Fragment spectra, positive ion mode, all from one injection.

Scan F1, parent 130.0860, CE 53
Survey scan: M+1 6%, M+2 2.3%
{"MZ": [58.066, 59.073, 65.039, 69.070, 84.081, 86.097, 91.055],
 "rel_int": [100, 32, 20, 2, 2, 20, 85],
 "annotation": ["C3H8N+ (C3H4O2 lost)", "", "C5H5+ (CH7NO2 lost)", "", "", "C5H12N+ (CO2 lost)", ""]}
Best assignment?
Tentatively 2-(trimethylazaniumyl)prop-2-enoate, C=C(C(=O)[O-])[N+](C)(C)C (C6H12NO2, [M]+). Confidence 0.56. RT = 603 s.
Chance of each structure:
- 2-(trimethylazaniumyl)prop-2-enoate, C=C(C(=O)[O-])[N+](C)(C)C as [M]+ 0.56
- trimethyl(prop-2-enoyloxy)azanium, C=CC(=O)O[N+](C)(C)C as [M]+ 0.07
- other 0.37

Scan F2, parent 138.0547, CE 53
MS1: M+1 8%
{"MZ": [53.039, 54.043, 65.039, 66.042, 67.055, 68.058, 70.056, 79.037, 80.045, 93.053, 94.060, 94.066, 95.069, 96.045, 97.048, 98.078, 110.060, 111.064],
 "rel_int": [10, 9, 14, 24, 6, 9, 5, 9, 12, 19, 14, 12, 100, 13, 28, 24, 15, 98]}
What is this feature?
The ion is C7H8NO2+. Much of the strong signal is not assigned to this ion. RT = 606 s

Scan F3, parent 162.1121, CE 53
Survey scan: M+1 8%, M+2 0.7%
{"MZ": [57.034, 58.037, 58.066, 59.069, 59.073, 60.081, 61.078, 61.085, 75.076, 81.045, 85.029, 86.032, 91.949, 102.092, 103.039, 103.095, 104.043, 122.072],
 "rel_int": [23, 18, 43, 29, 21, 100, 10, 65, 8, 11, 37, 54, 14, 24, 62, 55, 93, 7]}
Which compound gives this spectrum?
The ion is C7H16NO3+. Much of the strong signal is not assigned to this ion. RT = 642 s

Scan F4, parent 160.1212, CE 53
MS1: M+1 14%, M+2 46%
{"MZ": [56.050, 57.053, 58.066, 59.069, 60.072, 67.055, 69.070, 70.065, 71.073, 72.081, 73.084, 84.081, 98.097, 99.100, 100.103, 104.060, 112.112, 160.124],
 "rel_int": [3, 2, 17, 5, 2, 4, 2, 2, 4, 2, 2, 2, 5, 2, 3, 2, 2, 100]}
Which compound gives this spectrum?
Formula: undetermined. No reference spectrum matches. RT = 587 s

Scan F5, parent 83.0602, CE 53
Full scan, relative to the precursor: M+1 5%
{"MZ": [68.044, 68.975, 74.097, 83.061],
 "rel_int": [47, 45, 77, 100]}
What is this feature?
Ion formula probably C4H7N2+. Much of the strong signal is not assigned to this ion. RT = 618 s

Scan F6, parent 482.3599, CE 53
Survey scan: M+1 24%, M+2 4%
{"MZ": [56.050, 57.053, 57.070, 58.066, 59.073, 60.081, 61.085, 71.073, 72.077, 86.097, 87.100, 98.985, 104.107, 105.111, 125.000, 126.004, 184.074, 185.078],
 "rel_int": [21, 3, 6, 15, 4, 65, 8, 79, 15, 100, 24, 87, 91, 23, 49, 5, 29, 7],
 "annotation": ["C3H6N+", "", "C4H9+", "C3H8N+", "", "C3H10N+", "", "", "", "C5H12N+", "", "H4O4P+", "C5H14NO+", "", "C2H6O4P+", "", "C5H15NO4P+", ""]}
Identity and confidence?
C24H53NO6P+; most likely C24H52NO6P as [M+H]+. No structure assigned. Likely class: Glycerophospholipids. Confidence 0.82. RT = 564 s

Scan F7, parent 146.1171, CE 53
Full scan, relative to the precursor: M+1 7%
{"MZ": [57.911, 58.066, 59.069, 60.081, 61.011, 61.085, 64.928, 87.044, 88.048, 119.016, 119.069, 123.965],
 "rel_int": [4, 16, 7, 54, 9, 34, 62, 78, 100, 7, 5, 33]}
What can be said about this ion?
The ion is C7H16NO2+. Much of the strong signal is not assigned to this ion. RT = 532 s

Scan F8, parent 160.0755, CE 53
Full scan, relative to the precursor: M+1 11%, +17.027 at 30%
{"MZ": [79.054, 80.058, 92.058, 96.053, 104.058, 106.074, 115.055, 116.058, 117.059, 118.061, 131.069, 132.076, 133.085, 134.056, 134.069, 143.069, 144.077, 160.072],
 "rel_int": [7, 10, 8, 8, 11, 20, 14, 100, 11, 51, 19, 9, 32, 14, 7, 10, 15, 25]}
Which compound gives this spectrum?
Ion formula probably C10H10NO+. A better scan would help confirm this. Much of the strong signal is not assigned to this ion. RT = 564 s

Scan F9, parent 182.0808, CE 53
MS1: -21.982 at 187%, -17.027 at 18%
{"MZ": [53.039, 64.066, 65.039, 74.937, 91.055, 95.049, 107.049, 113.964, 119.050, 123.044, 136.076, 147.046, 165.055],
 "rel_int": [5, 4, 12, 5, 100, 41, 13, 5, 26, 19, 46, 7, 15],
 "annotation": ["C4H5+", "", "C5H5+", "", "C7H7+ benzyl/tropylium", "C6H7O+ (C3H5NO2 lost)", "C7H7O+ hydroxybenzyl", "", "C8H7O+ (CH5NO2 lost)", "C7H7O2+ (C2H5NO lost)", "C8H10NO+ tyrosine immonium", "C9H7O2+ (H2O + NH3 lost)", "C9H9O3+ (NH3 lost)"]}
Annotation?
[M+H]+ of C9H11NO3, probably Tyrosine, NC(Cc1ccc(O)cc1)C(=O)O. Likely class: Carboxylic acids and derivatives. Confidence 0.88. RT = 615 s.
Chance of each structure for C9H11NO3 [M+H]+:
- Tyrosine, NC(Cc1ccc(O)cc1)C(=O)O 0.88
- other 0.12

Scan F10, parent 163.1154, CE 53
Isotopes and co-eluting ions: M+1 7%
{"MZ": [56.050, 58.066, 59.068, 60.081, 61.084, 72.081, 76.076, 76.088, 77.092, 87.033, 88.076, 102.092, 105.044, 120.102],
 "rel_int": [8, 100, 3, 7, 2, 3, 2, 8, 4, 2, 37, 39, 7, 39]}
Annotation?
The ion is C7H16NO3+. The selected precursor is its M+1 isotope peak. Confidence 0.95. RT = 577 s

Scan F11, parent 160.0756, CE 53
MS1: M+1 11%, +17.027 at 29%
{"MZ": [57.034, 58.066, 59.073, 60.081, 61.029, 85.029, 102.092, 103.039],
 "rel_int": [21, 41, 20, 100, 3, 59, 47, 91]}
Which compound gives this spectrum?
Ion formula probably C10H10NO+. A better scan would help confirm this. Much of the strong signal is not assigned to this ion. RT = 568 s

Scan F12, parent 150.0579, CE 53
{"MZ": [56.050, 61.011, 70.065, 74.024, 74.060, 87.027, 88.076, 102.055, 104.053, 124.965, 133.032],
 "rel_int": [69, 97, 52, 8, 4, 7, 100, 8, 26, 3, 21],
 "annotation": ["C3H6N+ (C2H6O2S lost)", "C2H5S+ (C3H7NO2 lost)", "C4H8N+ (CH4O2S lost)", "C2H4NO2+ (C3H8S lost)", "", "C4H7S+ (CH5NO2 lost)", "C4H10NO+ (CH2OS lost)", "C4H8NO2+ (CH4S lost)", "C4H10NS+ (CH2O2 lost)", "", "C5H9O2S+ (NH3 lost)"]}
Best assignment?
Tentatively Methionine, CSCCC(N)C(=O)O (C5H11NO2S, [M+H]+). Likely class: Carboxylic acids and derivatives. Confidence 0.68. The spectrum may be mixed. RT = 574 s.
Chance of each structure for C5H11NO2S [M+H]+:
- Methionine, CSCCC(N)C(=O)O 0.68
- other 0.32

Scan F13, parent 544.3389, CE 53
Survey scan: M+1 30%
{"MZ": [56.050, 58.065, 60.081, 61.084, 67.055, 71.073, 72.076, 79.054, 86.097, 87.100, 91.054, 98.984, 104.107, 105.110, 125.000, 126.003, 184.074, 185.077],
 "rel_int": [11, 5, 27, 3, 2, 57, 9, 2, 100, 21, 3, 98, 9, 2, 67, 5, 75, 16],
 "annotation": ["C3H6N+", "C3H8N+", "C3H10N+", "", "", "", "", "", "C5H12N+", "", "", "", "C5H14NO+", "", "", "", "", ""]}
Which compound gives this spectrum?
Probably LPC 18:1, C26H52NO7P, as [M+Na]+. Another ion of the same compound would help confirm this. Confidence 0.88. RT = 541 s

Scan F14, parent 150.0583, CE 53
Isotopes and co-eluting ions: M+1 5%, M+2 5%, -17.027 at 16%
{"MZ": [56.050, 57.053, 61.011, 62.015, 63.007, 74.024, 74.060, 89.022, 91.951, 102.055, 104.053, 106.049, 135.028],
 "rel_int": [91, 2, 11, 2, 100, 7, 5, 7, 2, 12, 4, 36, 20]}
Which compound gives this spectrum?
The ion is C5H12NO2S+. Much of the strong signal is not assigned to this ion. RT = 554 s

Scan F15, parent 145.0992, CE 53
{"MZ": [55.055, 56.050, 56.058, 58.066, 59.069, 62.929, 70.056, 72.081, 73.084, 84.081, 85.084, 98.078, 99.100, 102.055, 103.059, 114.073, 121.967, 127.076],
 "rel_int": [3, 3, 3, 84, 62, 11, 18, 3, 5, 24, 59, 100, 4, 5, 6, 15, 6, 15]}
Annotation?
Formula: undetermined. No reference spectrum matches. The spectrum may be mixed. RT = 603 s

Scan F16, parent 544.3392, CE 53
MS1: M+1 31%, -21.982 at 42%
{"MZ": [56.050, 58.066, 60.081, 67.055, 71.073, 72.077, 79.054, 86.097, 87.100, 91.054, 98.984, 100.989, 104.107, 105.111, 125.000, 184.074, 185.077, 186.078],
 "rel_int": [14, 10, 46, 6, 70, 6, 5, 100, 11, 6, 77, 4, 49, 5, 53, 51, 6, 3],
 "annotation": ["C3H6N+", "C3H8N+", "C3H10N+", "C5H7+", "", "", "C6H7+", "C5H12N+", "", "C7H7+", "", "", "C5H14NO+", "", "", "", "", ""]}
Which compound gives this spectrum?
Probably LPC 18:1, C26H52NO7P, as [M+Na]+. Another ion of the same compound would help confirm this. Confidence 0.80. RT = 545 s

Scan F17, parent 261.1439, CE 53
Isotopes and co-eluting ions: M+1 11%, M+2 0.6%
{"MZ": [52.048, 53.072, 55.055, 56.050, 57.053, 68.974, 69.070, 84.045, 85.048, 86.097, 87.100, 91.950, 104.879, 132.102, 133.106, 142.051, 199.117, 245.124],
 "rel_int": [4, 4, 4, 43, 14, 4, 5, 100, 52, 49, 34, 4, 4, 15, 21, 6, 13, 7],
 "annotation": ["", "", "C4H7+", "C3H6N+", "", "", "C5H9+", "C4H6NO+", "", "C5H12N+", "", "", "", "C6H14NO2+", "", "C6H8NO3+", "", ""]}
What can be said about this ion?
[M+H]+ of C11H20N2O5; probably gamma-Glutamylleucine, CC(C)CC(NC(=O)CCC(N)C(=O)O)C(=O)O or a near isomer. Likely class: Carboxylic acids and derivatives. Confidence 0.77. RT = 581 s.
Chance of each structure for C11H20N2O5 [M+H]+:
- gamma-Glutamylleucine, CC(C)CC(NC(=O)CCC(N)C(=O)O)C(=O)O 0.30
- Glu-Leu, CC(C)CC(NC(=O)C(N)CCC(=O)O)C(=O)O 0.04
- gamma-Glu-Ile, CCC(C)C(NC(=O)CCC(N)C(=O)O)C(=O)O 0.04
- other 0.62

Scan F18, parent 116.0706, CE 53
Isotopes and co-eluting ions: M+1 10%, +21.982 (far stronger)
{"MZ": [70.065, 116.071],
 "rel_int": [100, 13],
 "annotation": ["C4H8N+ pyrrolinium (proline/pyrrolidine immonium)", "precursor"]}
What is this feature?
[M+H]+ of C5H9NO2, probably Proline, O=C(O)C1CCCN1. Likely class: Carboxylic acids and derivatives. A better scan would help confirm this. Confidence 0.75. RT = 606 s.
Chance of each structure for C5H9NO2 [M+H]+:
- Proline, O=C(O)C1CCCN1 0.75
- 2-(prop-1-enylamino)acetic acid, CC=CNCC(=O)O 0.03
- other 0.22

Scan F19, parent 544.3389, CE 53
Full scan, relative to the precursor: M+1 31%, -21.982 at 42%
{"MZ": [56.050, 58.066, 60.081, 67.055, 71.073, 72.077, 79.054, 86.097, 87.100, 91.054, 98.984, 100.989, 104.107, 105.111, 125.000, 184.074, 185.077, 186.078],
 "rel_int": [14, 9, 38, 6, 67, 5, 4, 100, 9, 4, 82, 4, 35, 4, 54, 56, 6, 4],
 "annotation": ["C3H6N+", "C3H8N+", "C3H10N+", "C5H7+", "", "", "", "C5H12N+", "", "C7H7+", "", "", "C5H14NO+", "", "", "", "", ""]}
What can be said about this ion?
Probably LPC 18:1, C26H52NO7P, as [M+Na]+. Another ion of the same compound would help confirm this. Confidence 0.87. RT = 544 s

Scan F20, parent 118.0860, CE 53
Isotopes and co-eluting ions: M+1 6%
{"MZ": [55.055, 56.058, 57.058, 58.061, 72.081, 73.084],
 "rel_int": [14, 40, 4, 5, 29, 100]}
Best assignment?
The ion is C5H12NO2+. Much of the strong signal is not assigned to this ion. RT = 574 s

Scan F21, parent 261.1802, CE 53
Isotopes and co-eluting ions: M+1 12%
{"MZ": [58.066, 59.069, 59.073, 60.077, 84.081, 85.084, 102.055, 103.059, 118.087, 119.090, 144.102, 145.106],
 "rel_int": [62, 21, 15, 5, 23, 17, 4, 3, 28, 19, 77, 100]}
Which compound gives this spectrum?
Formula: undetermined. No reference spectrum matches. RT = 603 s

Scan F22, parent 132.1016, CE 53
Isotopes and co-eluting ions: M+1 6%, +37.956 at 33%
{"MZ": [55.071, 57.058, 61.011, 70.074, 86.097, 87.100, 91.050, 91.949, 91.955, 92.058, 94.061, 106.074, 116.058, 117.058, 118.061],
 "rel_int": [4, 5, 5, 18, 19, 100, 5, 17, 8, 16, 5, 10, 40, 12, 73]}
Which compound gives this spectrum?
C6H14NO2+; most likely C6H13NO2 as [M+H]+. No structure assigned. Much of the strong signal is not assigned to this ion. RT = 538 s

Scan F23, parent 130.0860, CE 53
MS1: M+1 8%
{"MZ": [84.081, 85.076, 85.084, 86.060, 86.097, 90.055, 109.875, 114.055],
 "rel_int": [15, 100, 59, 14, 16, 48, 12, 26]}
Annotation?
Ion formula probably C6H12NO2+. Much of the strong signal is not assigned to this ion. RT = 612 s

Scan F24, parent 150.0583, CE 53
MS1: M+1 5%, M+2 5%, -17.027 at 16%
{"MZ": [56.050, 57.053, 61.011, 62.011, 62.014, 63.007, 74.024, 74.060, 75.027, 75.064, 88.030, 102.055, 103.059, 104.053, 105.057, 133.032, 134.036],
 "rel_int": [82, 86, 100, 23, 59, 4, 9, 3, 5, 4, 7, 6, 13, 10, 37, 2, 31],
 "annotation": ["C3H6N+ (C2H6O2S lost)", "", "C2H5S+ (C3H7NO2 lost)", "", "", "", "C2H4NO2+ (C3H8S lost)", "", "C3H7S+ (C2H5NO2 lost)", "", "", "C4H8NO2+ (CH4S lost)", "", "C4H10NS+ (CH2O2 lost)", "", "", ""]}
Annotation?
[M+H]+ of C5H11NO2S, probably Methionine, CSCCC(N)C(=O)O. Likely class: Carboxylic acids and derivatives. Confidence 0.85. RT = 554 s.
Chance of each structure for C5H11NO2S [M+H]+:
- Methionine, CSCCC(N)C(=O)O 0.85
- other 0.15

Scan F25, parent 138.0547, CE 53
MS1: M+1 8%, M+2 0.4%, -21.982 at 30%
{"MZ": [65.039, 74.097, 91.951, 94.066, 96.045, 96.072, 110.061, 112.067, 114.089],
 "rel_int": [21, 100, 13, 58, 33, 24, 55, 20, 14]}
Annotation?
The ion is C7H8NO2+. Much of the strong signal is not assigned to this ion. RT = 609 s

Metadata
Source: Rattus norvegicus
Acquired on: Thermo Q Exactive Orbitrap
Health: control (group housed)
Treatment: vehicle (saline)
Material: serum
Time: 3 weeks treatment
Run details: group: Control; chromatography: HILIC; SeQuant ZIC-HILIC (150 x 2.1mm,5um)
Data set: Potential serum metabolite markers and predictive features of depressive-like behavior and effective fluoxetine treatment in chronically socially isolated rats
